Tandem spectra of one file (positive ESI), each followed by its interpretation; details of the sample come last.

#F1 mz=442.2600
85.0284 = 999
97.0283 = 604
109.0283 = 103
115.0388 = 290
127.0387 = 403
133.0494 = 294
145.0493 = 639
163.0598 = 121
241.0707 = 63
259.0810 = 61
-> Small ions: 127.0387 C6H7O3+, 115.0388 C5H7O3+, 109.0283 C6H5O2+, 97.0283 C5H5O2+, 85.0284 C4H5O2+. Tentative formulas, best first: C26H36NO5+, score 0.19; C23H40NO5S+, score 0.14. RT = 183 s

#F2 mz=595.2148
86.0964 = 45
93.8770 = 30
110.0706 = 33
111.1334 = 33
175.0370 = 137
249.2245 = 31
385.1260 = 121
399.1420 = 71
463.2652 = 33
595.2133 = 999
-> Small ions: 110.0706 C5H8N3+, 86.0964 C5H12N+. Often a marker: 110.0706 (histidine immonium), 86.0964 (leucine or isoleucine immonium); isomers are possible. RT = 155 s

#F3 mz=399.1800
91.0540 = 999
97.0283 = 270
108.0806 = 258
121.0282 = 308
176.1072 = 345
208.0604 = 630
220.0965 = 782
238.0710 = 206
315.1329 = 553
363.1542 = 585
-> Small ions: 108.0806 C7H10N+, 97.0283 C5H5O2+, 91.0540 C7H7+. Often a marker: 91.0540 (benzyl or tropylium); isomers are possible. RT = 69 s

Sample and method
Species: Cucumis melo
Acquired on: Q Exactive
Extract: methanol
Root section: inicio
Material: radicle section (root)
Time: 5 days after seed treatment
Treatment: Bacillus subtilis pks mutant
Project: Roots metabolome analysis bacteria
